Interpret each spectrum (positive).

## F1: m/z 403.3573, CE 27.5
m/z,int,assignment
137.0598,100,C8H9O2+
81.0707,42,C6H9+
57.0708,24,C4H9+
71.0863,22,C5H11+
403.3585,22,C27H47O2+ precursor
109.0651,19,C7H9O+
85.1018,18,C6H13+
69.0706,18,C5H9+
95.0859,15,C7H11+
67.0550,14,C5H7+
161.0965,14,C11H13O+
121.1015,14,C9H13+
107.0861,14,C8H11+
83.0862,13,C6H11+
119.0858,12,C9H11+
135.0806,12,C9H11O+
105.0705,12,C8H9+
161.1327,12,C12H17+
ID: Best ion formula, uncertain: C27H47O2+.

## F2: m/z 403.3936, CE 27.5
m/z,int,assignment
403.3945,100,C28H51O+ precursor
137.0962,73,C9H13O+
57.0708,35,C4H9+
89.0604,34,
69.0707,33,C5H9+
121.1015,25,C9H13+
135.1168,23,C10H15+
109.1016,23,C8H13+
95.0862,23,C7H11+
55.0551,22,C4H7+
83.0863,22,C6H11+
149.1327,21,C11H17+
71.0864,20,C5H11+
81.0706,16,C6H9+
97.1018,13,C7H13+
119.0859,13,C9H11+
85.1017,12,C6H13+
123.1172,12,C9H15+
ID: Best ion formula, uncertain: C28H51O+.

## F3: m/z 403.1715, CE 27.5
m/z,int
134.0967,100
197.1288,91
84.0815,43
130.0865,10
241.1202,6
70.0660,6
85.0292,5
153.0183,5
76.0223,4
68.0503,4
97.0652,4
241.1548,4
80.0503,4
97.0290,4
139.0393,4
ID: Low-mass fragments fit 134.0967 C9H12N+, 130.0865 C6H12NO2+.

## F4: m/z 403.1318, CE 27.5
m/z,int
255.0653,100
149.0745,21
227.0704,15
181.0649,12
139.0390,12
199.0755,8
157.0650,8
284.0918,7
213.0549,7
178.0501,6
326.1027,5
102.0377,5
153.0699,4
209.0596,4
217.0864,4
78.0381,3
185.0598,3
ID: Formula candidates: C20H23N2O5S+ (94% of fragment height). Low-mass fragments fit 139.0390 C7H7O3+.

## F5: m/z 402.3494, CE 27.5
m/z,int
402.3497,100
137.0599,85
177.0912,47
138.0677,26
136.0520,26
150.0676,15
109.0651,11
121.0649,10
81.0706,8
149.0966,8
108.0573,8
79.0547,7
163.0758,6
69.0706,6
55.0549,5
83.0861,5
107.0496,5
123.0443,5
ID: Low-mass fragments fit 149.0966 C10H13O+, 137.0599 C8H9O2+, 123.0443 C7H7O2+, 121.0649 C8H9O+, 109.0651 C7H9O+, 107.0496 C7H7O+, 83.0861 C6H11+, 79.0547 C6H7+.

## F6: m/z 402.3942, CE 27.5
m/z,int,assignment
402.3942,100,C24H52NO3+ precursor
340.3575,38,C22H46NO+ loss of C2H6O2
88.0763,24,C4H10NO+
70.0659,17,C4H8N+
102.0919,15,C5H12NO+
57.0708,8,C4H9+
384.3828,3,
71.0863,3,C5H11+
58.0659,2,C3H8N+
85.1017,1,
296.3323,1,
ID: Tentatively 2-[2-(2-hydroxyethoxy)ethyl-octadecylamino]ethanol, CCCCCCCCCCCCCCCCCCN(CCO)CCOCCO or a related isomer (C24H51NO3, [M+H]+). Likely class: Organonitrogen compounds.
Structure candidates for C24H51NO3 [M+H]+, most likely first: 2-[2-(2-hydroxyethoxy)ethyl-octadecylamino]ethanol, CCCCCCCCCCCCCCCCCCN(CCO)CCOCCO 0.64; not listed 0.36

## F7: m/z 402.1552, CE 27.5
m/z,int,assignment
70.0660,100,C4H8N+
177.0548,55,C10H9O3+
402.1551,44,C21H24NO7+ precursor
139.0392,13,C7H7O3+
345.0974,12,C18H17O7+ loss of C3H7N
163.0392,7,C9H7O3+
149.0598,5,C9H9O2+
135.0444,4,C8H7O2+
ID: Best ion formula, uncertain: C21H24NO7+.
Structure candidates for C21H23NO7 [M+H]+, most likely first: Oc1cc(C2Oc3c(c(O)cc(O)c3C3CCN3C3CC3)CC2O)cc(O)c1O (in silico) 0.11; not listed 0.89

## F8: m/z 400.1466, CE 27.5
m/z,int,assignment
136.0620,100,C5H6N5+
268.1042,9,C10H14N5O4+
ID: Tentatively Nc1ncnc2c1ncn2C1OC(COC2OC(CO)C(O)C2O)C(O)C1O or a related isomer (C15H21N5O8, [M+H]+). Likely class: Purine nucleosides.
Structure candidates for C15H21N5O8 [M+H]+, most likely first: Nc1ncnc2c1ncn2C1OC(COC2OC(CO)C(O)C2O)C(O)C1O 0.34; Nc1ncnc2c1ncn2C1OC(CO)C(OC2OC(CO)C(O)C2O)C1O 0.18; Nc1ncnc2c1ncn2C1OC(CO)C(O)C1OC1OC(CO)C(O)C1O 0.11; Nc1ncnc2c1ncn2C1OC(COC2OCC(O)C(O)C2O)C(O)C1O 0.04; OCC1OC(Nc2ncnc3c2ncn3C2OC(CO)C(O)C2O)C(O)C1O 0.04; not listed 0.29

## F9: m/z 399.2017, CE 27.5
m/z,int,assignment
399.2014,100,C20H31O8+ precursor
237.1488,73,C14H21O3+
85.0291,60,C4H5O2+
121.1015,40,C9H13+
69.0344,26,C4H5O+
219.1383,26,C14H19O2+
151.0757,23,C9H11O2+
97.0290,23,C5H5O2+
93.0706,15,C7H9+
135.1171,14,C10H15+
127.0394,13,C6H7O3+
61.0293,10,C2H5O2+
81.0342,10,C5H5O+
133.1014,9,C10H13+
107.0861,9,C8H11+
159.1172,9,C12H15+
182.0496,7,
191.1431,7,C13H19O+
ID: Likely formula C20H30O8 ([M+H]+, ion C20H31O8+).

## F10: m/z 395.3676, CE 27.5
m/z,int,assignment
395.3676,100,C29H47+ precursor
81.0706,60,C6H9+
145.1013,59,C11H13+
159.1170,42,C12H15+
95.0861,38,C7H11+
133.1014,32,C10H13+
105.0704,31,C8H9+
69.0707,26,C5H9+
67.0551,26,C5H7+
147.1170,26,C11H15+
109.1018,23,C8H13+
91.0547,22,C7H7+
93.0704,19,C7H9+
131.0857,18,C10H11+
107.0860,18,C8H11+
57.0708,17,C4H9+
119.0859,17,C9H11+
71.0864,15,C5H11+
ID: Likely formula C29H50O2 ([M+H-2H2O]+, ion C29H47+). Likely class: Steroids and steroid derivatives.

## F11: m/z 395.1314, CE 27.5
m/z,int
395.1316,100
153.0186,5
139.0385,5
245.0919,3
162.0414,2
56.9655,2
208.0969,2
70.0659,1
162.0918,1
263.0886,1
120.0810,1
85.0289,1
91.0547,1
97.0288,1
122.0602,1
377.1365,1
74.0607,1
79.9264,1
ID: Precursor loses C5H8O4 to 263.0886. Low-mass fragments fit 162.0414 C6H4N5O+, 122.0602 C7H8NO+, 120.0810 C8H10N+, 97.0288 C5H5O2+, 91.0547 C7H7+, 85.0289 C4H5O2+.

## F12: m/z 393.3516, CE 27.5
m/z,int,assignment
83.0862,100,C6H11+
393.3518,89,C29H45+ precursor
81.0706,69,C6H9+
55.0551,41,C4H7+
69.0707,41,C5H9+
107.0860,27,C8H11+
57.0708,26,C4H9+
145.1012,24,C11H13+
157.1014,23,C12H13+
95.0862,21,C7H11+
105.0703,19,C8H9+
67.0551,17,C5H7+
295.2417,16,C22H31+ loss of C7H14
109.1017,16,C8H13+
159.1169,16,C12H15+
93.0705,16,C7H9+
147.1169,15,C11H15+
133.1015,15,C10H13+
ID: Best ion formula, uncertain: C29H45+.
Structure candidates, most likely first: 7alpha-Hydroxystigmasterol, CCC(C=CC(C)C1CCC2C3C(O)C=C4CC(O)CCC4(C)C3CCC12C)C(C)C as [M+H-2H2O]+ 0.08; CCC(C=CC(C)C1CCC2C3C=CC4=CC=CCC4(C)C3CCC12C)C(C)C as [M+H]+ 0.05; CCC(C=CC(C)C1CCC2C3CC=C4CC(O)CC(O)C4(C)C3CCC12C)C(C)C as [M+H-2H2O]+ 0.05; not listed 0.82

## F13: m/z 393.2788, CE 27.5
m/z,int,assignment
119.0859,100,C9H11+
105.0704,96,C8H9+
95.0861,76,C7H11+
93.0705,69,C7H9+
145.1012,69,C11H13+
157.1013,69,C12H13+
81.0707,67,C6H9+
95.0498,61,C6H7O+
155.0106,60,
91.0548,59,C7H7+
107.0860,56,C8H11+
133.1015,53,C10H13+
159.1172,47,C12H15+
79.0549,42,C6H7+
121.1016,40,C9H13+
143.0856,39,C11H11+
131.0859,39,C10H11+
67.0552,38,C5H7+
ID: Likely formula C27H36O2 ([M+H]+, ion C27H37O2+). Likely class: Prenol lipids.
Structure candidates for C27H36O2 [M+H]+, most likely first: 3-hydroxy-10'-apo-alpha-carotenal, CC(C=CC=O)=CC=CC=C(C)C=CC=C(C)C=CC1C(C)=CC(O)CC1(C)C 0.37; not listed 0.63

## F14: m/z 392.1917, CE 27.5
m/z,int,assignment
213.1123,100,C11H17O4+
167.0706,81,C9H11O3+
107.0496,40,C7H7O+
163.0757,33,C10H11O2+
195.1018,29,C11H15O3+
85.0291,9,C4H5O2+
135.0806,9,C9H11O+
70.0659,5,
392.1948,4,C17H30NO9+ precursor
103.0548,3,
105.0703,3,
79.0550,3,
97.0287,3,
ID: Tentatively Dihydrosyringin, COc1cc(CCCO)cc(OC)c1OC1OC(CO)C(O)C(O)C1O or a related isomer (C17H26O9, [M+NH4]+). Likely class: Organooxygen compounds.
Structure candidates for C17H26O9 [M+NH4]+, most likely first: Dihydrosyringin, COc1cc(CCCO)cc(OC)c1OC1OC(CO)C(O)C(O)C1O 0.58; not listed 0.42

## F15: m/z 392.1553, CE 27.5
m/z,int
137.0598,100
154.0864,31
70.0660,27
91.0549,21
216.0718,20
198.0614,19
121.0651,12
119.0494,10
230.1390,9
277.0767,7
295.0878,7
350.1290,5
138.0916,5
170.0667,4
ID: Formula candidates: C16H26NO10+ (66% of fragment height). If C16H26NO10+: main product ions: 230.1390 C11H20NO4+, 216.0718 C5H14NO8+, 198.0614 C5H12NO7+, 170.0667 C4H12NO6+, 154.0864 C8H12NO2+, 137.0598 C8H9O2+, 121.0651 C8H9O+, 119.0494 C8H7O+, 91.0549 C7H7+.

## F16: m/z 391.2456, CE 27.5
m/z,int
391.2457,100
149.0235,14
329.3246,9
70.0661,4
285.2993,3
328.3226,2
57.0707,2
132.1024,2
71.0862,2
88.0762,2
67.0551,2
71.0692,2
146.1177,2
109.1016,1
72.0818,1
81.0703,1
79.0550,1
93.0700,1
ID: Low-mass fragments fit 146.1177 C7H16NO2+, 132.1024 C6H14NO2+, 109.1016 C8H13+, 93.0700 C7H9+, 88.0762 C4H10NO+, 81.0703 C6H9+.

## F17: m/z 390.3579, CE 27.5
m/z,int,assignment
390.3580,100,C22H48NO4+ precursor
328.3211,40,C20H42NO2+ loss of C2H6O2
70.0660,20,C4H8N+
146.1176,9,C7H16NO2+
132.1021,9,C6H14NO2+
284.2947,8,C18H38NO+
57.0708,6,C4H9+
88.0764,5,C4H10NO+
86.0970,4,C5H12N+
240.2689,3,C16H34N+
72.0815,3,C4H10N+
70.0174,2,
102.0920,2,C5H12NO+
71.0864,2,C5H11+
58.0660,2,C3H8N+
84.0813,2,C5H10N+
266.2850,2,
ID: [M+H]+ of C22H47NO4; probably CCCCCCCCCCCCCCN(CCOCCO)CCOCCO or a near isomer. Likely class: Organonitrogen compounds.
Structure candidates for C22H47NO4 [M+H]+, most likely first: CCCCCCCCCCCCCCN(CCOCCO)CCOCCO 0.75; not listed 0.25

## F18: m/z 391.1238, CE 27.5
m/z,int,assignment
153.0185,100,C7H5O4+
171.0289,10,C7H7O5+
315.0716,8,C13H15O9+ loss of C3H8O2
81.0343,6,C5H5O+
127.0394,5,C6H7O3+
109.0289,5,C6H5O2+
85.0291,5,C4H5O2+
125.0235,4,
69.0344,4,
97.0292,4,
143.0345,4,
149.0238,4,
297.0616,4,
79.0185,3,
ID: Tentatively CC(O)COC1OC(COC(=O)c2cc(O)c(O)c(O)c2)C(O)C(O)C1O or a related isomer (C16H22O11, [M+H]+). Likely class: Benzene and substituted derivatives.
Structure candidates for C16H22O11 [M+H]+, most likely first: CC(O)COC1OC(COC(=O)c2cc(O)c(O)c(O)c2)C(O)C(O)C1O 0.21; CC(CO)OC1OC(COC(=O)c2cc(O)c(O)c(O)c2)C(O)C(O)C1O (in silico) 0.05; not listed 0.74

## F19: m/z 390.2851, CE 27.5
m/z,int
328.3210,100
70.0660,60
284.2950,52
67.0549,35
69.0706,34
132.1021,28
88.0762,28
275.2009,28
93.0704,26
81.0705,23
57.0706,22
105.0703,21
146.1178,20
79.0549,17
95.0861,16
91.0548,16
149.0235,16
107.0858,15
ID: Low-mass fragments fit 146.1178 C7H16NO2+, 132.1021 C6H14NO2+, 107.0858 C8H11+, 105.0703 C8H9+, 95.0861 C7H11+, 93.0704 C7H9+, 91.0548 C7H7+, 88.0762 C4H10NO+, 81.0705 C6H9+, 79.0549 C6H7+.

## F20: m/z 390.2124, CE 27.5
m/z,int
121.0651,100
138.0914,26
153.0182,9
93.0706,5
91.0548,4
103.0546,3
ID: Formula candidates: C18H32NO8+ (66% of fragment height). If right, neutral C18H28O8, [M+NH4]+. If C18H32NO8+: fragments: 153.0182 C7H5O4+, 121.0651 C8H9O+, 93.0706 C7H9+.

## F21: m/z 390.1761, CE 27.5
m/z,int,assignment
121.1015,100,C9H13+
181.1225,90,C11H17O2+
81.0706,76,C6H9+
359.1236,74,
93.0705,63,C7H9+
145.1015,48,C11H13+
251.1279,42,C14H19O4+
163.1122,37,C11H15O+
233.1169,37,C14H17O3+
173.0965,31,C12H13O+
95.0497,31,C6H7O+
79.0549,29,C6H7+
119.0859,28,C9H11+
187.1122,25,C13H15O+
105.0703,22,C8H9+
107.0856,20,C8H11+
139.0394,20,C7H7O3+
205.1228,20,C13H17O2+
ID: Best ion formula, uncertain: C17H28NO9+.

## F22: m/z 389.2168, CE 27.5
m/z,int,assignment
99.0446,100,C5H7O2+
227.1643,69,C13H23O3+
151.0389,50,C8H7O3+
107.0860,37,C8H11+
85.0291,34,C4H5O2+
71.0500,29,C4H7O+
183.1382,28,C11H19O2+
221.1174,24,
139.0392,20,C7H7O3+
169.1226,20,C10H17O2+
81.0704,19,C6H9+
123.1171,19,C9H15+
209.1538,18,C13H21O2+
93.0704,15,C7H9+
191.1430,15,C13H19O+
69.0342,15,C4H5O+
95.0861,14,C7H11+
109.1016,14,C8H13+
ID: Likely formula C19H32O8 ([M+H]+, ion C19H33O8+).

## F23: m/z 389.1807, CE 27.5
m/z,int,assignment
217.1224,100,
93.0705,93,C7H9+
107.0860,56,C8H11+
235.1328,55,C14H19O3+
147.1170,51,C11H15+
189.1277,50,C13H17O+
121.0652,49,C8H9O+
105.0704,46,C8H9+
81.0706,46,C6H9+
175.1121,44,C12H15O+
79.0550,37,C6H7+
91.0548,33,C7H7+
119.0857,28,C9H11+
97.0652,23,C6H9O+
95.0860,23,C7H11+
135.0804,21,C9H11O+
157.1014,21,C12H13+
109.0651,20,C7H9O+
ID: Best ion formula, uncertain: C18H29O9+.

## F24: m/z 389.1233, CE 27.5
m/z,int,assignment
91.0549,100,C7H7+
323.0919,7,C19H15O5+ loss of CH6O3
293.0809,7,C18H13O4+ loss of C2H8O4
151.0390,7,C8H7O3+
353.1021,6,C20H17O6+ loss of 2 H2O
139.0392,5,C7H7O3+
335.0914,5,C20H15O5+ loss of 3 H2O
65.0395,4,C5H5+
ID: Tentatively trichocarpin, O=C(OCc1ccccc1)c1cc(O)ccc1OC1OC(CO)C(O)C(O)C1O or a related isomer (C20H22O9, [M+H-H2O]+).

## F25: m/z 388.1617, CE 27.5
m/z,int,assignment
226.1088,100,C12H12N5+
91.0548,63,C7H7+
388.1616,33,C18H22N5O5+ precursor
ID: Likely formula C18H21N5O5 ([M+H]+, ion C18H22N5O5+).
Structure candidates for C18H21N5O5 [M+H]+, most likely first: 6-Benzylaminopurine 9-(beta-glucoside), OCC1OC(n2cnc3c(NCc4ccccc4)ncnc32)C(O)C(O)C1O 0.30; Benzyladenine 7-O-glucoside, OCC1OC(n2cnc3ncnc(NCc4ccccc4)c32)C(O)C(O)C1O 0.09; not listed 0.61

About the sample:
Organism listed for the study: Calliandra haematocephala
Instrument: Q Exactive
Title: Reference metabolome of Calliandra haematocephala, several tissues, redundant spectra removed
